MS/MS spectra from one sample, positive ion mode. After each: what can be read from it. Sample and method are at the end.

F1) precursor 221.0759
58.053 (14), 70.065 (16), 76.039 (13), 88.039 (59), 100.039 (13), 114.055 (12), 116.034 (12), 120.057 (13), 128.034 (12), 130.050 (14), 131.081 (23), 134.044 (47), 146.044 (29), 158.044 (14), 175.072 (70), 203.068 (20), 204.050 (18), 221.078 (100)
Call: Losses from the precursor: NH3 to 204.050, CH2O2 to 175.072, C2H5NO2 to 146.044. Fragments with one fitting formula: 158.044 C6H8NO4+, 146.044 C5H8NO4+, 131.081 C5H11N2O2+, 130.050 C5H8NO3+, 128.034 C5H6NO3+, 116.034 C4H6NO3+, 114.055 C5H8NO2+, 100.039 C4H6NO2+, 88.039 C3H6NO2+, 76.039 C2H6NO2+, 70.065 C4H8N+. Often a marker: 70.065 (proline immonium); isomers are possible. No confident formula. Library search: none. Retention time: 0.3 min.

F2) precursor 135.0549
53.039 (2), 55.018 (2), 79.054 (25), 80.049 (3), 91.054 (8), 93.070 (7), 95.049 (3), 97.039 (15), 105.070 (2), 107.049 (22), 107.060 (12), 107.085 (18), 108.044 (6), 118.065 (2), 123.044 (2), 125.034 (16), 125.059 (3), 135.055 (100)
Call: Ion C7H7N2O+, likely [M+H]+ of C7H6N2O; structure open. Retention time: 0.6 min.

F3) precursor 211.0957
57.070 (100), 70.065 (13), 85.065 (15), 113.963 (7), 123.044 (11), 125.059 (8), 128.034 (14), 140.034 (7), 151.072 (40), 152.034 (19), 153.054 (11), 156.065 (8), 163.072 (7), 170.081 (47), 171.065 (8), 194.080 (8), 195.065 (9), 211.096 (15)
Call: Fragments with one fitting formula: 171.065 C8H11O4+, 170.081 C8H12NO3+, 156.065 C7H10NO3+, 153.054 C8H9O3+, 140.034 C6H6NO3+, 125.059 C7H9O2+, 123.044 C7H7O2+, 85.065 C5H9O+, 70.065 C4H8N+, 57.070 C4H9+. No confident formula. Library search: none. Retention time: 1.1 min.

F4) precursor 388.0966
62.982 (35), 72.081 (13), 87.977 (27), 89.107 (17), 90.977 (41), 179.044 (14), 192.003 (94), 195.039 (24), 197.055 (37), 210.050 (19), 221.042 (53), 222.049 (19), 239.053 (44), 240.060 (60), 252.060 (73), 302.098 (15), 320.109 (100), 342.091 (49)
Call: Losses from the precursor: CH2O2 to 342.091. Fragments with one fitting formula: 89.107 C4H13N2+, 72.081 C4H10N+. Tentative formulas, best first: C10H24NNaO11P+, score 0.20. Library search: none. Retention time: 1.2 min.

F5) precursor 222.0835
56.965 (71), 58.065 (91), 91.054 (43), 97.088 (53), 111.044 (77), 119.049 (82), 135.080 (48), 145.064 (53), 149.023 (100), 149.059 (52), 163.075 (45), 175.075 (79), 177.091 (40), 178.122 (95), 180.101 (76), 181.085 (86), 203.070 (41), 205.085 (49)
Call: Best ion formula, uncertain: C12H13O4+. What was isolated is the M+1 isotope of that ion. Retention time: 1.5 min.

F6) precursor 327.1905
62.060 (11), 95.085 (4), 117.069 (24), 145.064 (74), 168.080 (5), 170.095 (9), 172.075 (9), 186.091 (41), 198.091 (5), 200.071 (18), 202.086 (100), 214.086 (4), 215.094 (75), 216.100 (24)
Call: Likely calcium adduct ion: CaC10H31N4O5+. Retention time: 1.5 min.

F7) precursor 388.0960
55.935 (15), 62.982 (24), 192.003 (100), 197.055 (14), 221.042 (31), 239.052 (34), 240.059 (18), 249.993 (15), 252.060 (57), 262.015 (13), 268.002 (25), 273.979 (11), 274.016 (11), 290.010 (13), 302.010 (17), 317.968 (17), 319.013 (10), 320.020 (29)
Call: Tentative formulas, best first: C18H18N3O5S+, score 0.15. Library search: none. Retention time: 2.1 min.

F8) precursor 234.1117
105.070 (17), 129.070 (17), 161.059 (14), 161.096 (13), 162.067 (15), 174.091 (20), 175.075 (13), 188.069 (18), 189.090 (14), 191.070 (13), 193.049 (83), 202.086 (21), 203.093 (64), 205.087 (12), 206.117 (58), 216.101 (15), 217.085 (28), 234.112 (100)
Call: Composition C13H16NO3+; not identified further. Retention time: 2.2 min.
Peaks: 105.070: C8H9+ | 129.070: C10H9+ | 161.059: C10H9O2+ | 161.096: C11H13O+ | 162.067: C10H10O2+• | 174.091: C11H12NO+ | 175.075: C11H11O2+ | 188.069: C11H10NO2+ | 189.090: C12H13O2+ | 191.070: C11H11O3+ | 202.086: C12H12NO2+ | 203.093: C12H13NO2+• | 206.117: C12H16NO2+ | 216.101: C13H14NO2+ | 217.085: C13H13O3+ | 234.112: precursor

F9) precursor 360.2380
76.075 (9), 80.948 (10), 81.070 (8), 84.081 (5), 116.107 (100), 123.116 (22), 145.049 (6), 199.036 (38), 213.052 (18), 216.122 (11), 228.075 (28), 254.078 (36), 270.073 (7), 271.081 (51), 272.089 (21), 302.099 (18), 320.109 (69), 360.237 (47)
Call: Best ion formula, uncertain: C18H34NO6+. Some main peaks are unassigned, so the spectrum may be mixed. Retention time: 2.3 min.

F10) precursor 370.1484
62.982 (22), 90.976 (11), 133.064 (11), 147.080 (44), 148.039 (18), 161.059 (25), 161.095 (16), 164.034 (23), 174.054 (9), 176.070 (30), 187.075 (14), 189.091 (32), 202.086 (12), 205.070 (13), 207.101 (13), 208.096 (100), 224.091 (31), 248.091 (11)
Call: Best ion formula, uncertain: C17H24NO8+. Retention time: 2.4 min.
Peaks: 133.064: C9H9O+ | 147.080: C10H11O+ | 148.039: C8H6NO2+ | 161.059: C10H9O2+ | 161.095: C11H13O+ | 164.034: C8H6NO3+ | 174.054: C10H8NO2+ | 176.070: C10H10NO2+ | 187.075: C12H11O2+ | 189.091: C12H13O2+ | 202.086: C12H12NO2+ | 205.070: C8H13O6+ | 207.101: C12H15O3+ | 208.096: C11H14NO3+ | 224.091: C11H14NO4+ | 248.091: C13H14NO4+

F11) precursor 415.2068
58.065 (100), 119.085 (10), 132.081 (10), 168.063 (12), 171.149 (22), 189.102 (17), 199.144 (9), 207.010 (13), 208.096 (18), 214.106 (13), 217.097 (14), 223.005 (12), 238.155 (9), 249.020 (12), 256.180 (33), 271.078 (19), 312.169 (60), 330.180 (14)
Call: Fragments with one fitting formula: 171.149 C9H19N2O+, 132.081 C9H10N+, 119.085 C9H11+, 58.065 C3H8N+. No confident formula. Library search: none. Retention time: 2.5 min.

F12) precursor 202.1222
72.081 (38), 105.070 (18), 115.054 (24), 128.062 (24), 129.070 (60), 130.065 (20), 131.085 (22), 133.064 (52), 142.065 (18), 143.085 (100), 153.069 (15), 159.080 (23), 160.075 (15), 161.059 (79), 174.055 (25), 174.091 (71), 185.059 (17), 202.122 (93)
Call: Best ion formula, uncertain: C13H16NO+. Retention time: 2.5 min.
Peaks: 72.081: C4H10N+ | 105.070: C8H9+ | 115.054: C9H7+ | 128.062: C10H8+• | 129.070: C10H9+ | 130.065: C9H8N+ | 131.085: C10H11+ | 133.064: C9H9O+ | 142.065: C10H8N+ | 143.085: C11H11+ | 153.069: C12H9+ | 159.080: C11H11O+ | 160.075: C10H10NO+ | 174.091: C11H12NO+ | 202.122: precursor

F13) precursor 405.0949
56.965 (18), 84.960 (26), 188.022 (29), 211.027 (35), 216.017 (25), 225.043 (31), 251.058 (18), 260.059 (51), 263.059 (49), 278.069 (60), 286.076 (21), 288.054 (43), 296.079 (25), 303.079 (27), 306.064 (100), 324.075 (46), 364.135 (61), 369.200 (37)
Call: Reads as metal adduct ion. Retention time: 2.5 min.

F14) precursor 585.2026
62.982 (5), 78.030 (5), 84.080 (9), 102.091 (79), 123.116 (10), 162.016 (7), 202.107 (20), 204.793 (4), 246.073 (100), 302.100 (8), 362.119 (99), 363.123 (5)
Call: Fragments with one fitting formula: 123.116 C9H15+, 102.091 C5H12NO+, 84.080 C5H10N+. No confident formula. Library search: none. Retention time: 2.7 min.

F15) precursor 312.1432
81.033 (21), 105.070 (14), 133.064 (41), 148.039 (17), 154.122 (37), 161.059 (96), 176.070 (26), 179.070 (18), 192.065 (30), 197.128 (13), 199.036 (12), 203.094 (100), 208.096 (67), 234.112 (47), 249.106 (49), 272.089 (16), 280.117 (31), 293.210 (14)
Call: [M+H]+ of C15H21NO6; a weak lead is Spirostaphylotrichin X, CCC=C1C=CC(=O)C(O)C12C(=O)N(OC)C(C)(OC)C2O or something close to it. Retention time: 2.8 min.
Ranked candidates for C15H21NO6 [M+H]+: Spirostaphylotrichin X, CCC=C1C=CC(=O)C(O)C12C(=O)N(OC)C(C)(OC)C2O (35%) | none of these (65%)
Peaks: 81.033: C5H5O+ | 105.070: C8H9+ | 133.064: C9H9O+ | 148.039: C8H6NO2+ | 154.122: C9H16NO+ | 161.059: C10H9O2+ | 176.070: C10H10NO2+ | 179.070: C10H11O3+ | 192.065: C10H10NO3+ | 203.094: C12H13NO2+• | 208.096: C11H14NO3+ | 234.112: C13H16NO3+ | 280.117: C14H18NO5+

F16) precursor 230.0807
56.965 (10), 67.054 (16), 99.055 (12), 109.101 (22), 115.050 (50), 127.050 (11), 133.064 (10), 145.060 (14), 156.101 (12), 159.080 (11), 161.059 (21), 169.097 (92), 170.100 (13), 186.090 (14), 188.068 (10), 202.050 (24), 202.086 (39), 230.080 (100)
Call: Best ion formula, uncertain: C13H12NO3+. Possibly formed in the source. Some main peaks are unassigned, so the spectrum may be mixed. Retention time: 2.9 min.

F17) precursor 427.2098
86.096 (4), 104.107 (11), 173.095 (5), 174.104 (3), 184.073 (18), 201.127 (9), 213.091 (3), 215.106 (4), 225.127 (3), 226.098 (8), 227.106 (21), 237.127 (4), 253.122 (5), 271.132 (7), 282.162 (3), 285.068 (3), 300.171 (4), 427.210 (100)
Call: Fragments with one fitting formula: 104.107 C5H14NO+, 86.096 C5H12N+. Often a marker: 104.107 (choline); isomers are possible. No confident formula. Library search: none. Retention time: 2.9 min.

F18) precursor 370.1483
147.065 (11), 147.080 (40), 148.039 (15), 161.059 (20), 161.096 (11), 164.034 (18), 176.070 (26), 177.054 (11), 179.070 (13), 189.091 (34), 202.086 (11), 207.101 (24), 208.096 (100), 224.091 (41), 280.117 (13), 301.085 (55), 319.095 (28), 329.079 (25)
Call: Best ion formula, uncertain: C17H24NO8+. Retention time: 3.1 min.
Peaks: 147.065: C6H11O4+ | 147.080: C10H11O+ | 148.039: C8H6NO2+ | 161.059: C10H9O2+ | 161.096: C11H13O+ | 164.034: C8H6NO3+ | 176.070: C10H10NO2+ | 177.054: C10H9O3+ | 179.070: C10H11O3+ | 189.091: C12H13O2+ | 202.086: C12H12NO2+ | 207.101: C12H15O3+ | 208.096: C11H14NO3+ | 224.091: C11H14NO4+ | 280.117: C14H18NO5+

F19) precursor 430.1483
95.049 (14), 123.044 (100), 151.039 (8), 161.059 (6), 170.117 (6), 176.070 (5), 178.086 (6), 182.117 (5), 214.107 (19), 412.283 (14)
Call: Best ion formula, uncertain: C22H24NO8+. Retention time: 3.3 min.
Peaks: 95.049: C6H7O+ | 123.044: C7H7O2+ | 151.039: C8H7O3+ | 161.059: C10H9O2+ | 170.117: C9H16NO2+ | 176.070: C10H10NO2+ | 178.086: C10H12NO2+ | 182.117: C10H16NO2+ | 214.107: C10H16NO4+

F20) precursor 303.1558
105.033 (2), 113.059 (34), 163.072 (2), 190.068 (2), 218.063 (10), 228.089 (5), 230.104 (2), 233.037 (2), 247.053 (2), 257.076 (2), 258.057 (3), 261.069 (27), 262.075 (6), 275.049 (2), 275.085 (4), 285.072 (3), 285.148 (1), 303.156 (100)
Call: Best ion formula, uncertain: C16H24NaO4+. This ion alone may not settle the call. Retention time: 3.4 min.

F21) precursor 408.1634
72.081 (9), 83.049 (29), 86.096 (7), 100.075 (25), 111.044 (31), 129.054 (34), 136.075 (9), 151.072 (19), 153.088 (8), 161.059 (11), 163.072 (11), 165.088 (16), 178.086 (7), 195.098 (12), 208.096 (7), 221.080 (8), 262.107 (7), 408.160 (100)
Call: Ion C20H26NO8+, likely [M+H]+ of C20H25NO8; structure open. Retention time: 3.4 min.
Peaks: 72.081: C4H10N+ | 83.049: C5H7O+ | 86.096: C5H12N+ | 100.075: C5H10NO+ | 111.044: C6H7O2+ | 129.054: C6H9O3+ | 136.075: C8H10NO+ | 161.059: C10H9O2+ | 178.086: C10H12NO2+ | 208.096: C11H14NO3+ | 221.080: C12H13O4+ | 262.107: C14H16NO4+ | 408.160: precursor

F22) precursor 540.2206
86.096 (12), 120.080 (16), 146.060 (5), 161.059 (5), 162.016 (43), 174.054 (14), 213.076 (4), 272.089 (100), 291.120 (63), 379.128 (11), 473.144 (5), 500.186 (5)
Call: Fragments with one fitting formula: 120.080 C8H10N+, 86.096 C5H12N+. Often a marker: 120.080 (phenylalanine immonium); isomers are possible. No confident formula. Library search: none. Retention time: 3.7 min.

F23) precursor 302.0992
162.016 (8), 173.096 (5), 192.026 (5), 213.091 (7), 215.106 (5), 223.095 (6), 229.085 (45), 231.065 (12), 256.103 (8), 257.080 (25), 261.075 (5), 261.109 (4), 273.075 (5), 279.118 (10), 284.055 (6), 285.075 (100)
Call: Composition C14H17NNaO5+; not identified further. This ion alone may not settle the call. Retention time: 4.1 min.

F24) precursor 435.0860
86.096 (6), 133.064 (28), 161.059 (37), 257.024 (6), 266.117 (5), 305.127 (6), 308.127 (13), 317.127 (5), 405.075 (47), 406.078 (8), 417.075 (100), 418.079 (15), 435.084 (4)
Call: Ion C21H21Cl2N2O4+, likely [M+H]+ of C21H20Cl2N2O4; structure open. Retention time: 4.1 min.
Peaks: 86.096: C5H12N+ | 133.064: C9H9O+ | 161.059: C10H9O2+ | 257.024: C11H11Cl2N2O+ | 266.117: C17H16NO2+ | 305.127: C19H17N2O2+ | 308.127: C19H18NO3+ | 317.127: C20H17N2O2+ | 405.075: C20H19Cl2N2O3+ | 417.075: C21H19Cl2N2O3+ | 435.084: precursor

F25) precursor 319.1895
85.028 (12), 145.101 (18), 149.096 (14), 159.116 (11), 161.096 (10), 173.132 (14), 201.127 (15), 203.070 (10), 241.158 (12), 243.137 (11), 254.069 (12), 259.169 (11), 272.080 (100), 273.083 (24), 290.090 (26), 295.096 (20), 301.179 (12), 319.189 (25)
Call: Best ion formula, uncertain: C19H27O4+. Some main peaks are unassigned, so the spectrum may be mixed. Retention time: 4.2 min.

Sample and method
Organism or sample type: Alternaria
Mass spectrometer: Q Exactive
Time: 3 weeks
Material: fungal culture extract
Extract: ethyl acetate
Method: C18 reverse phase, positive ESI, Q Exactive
Project: Chemical and Genetic Fungal Diversity
Keywords: LCMS, ALTERNARIA
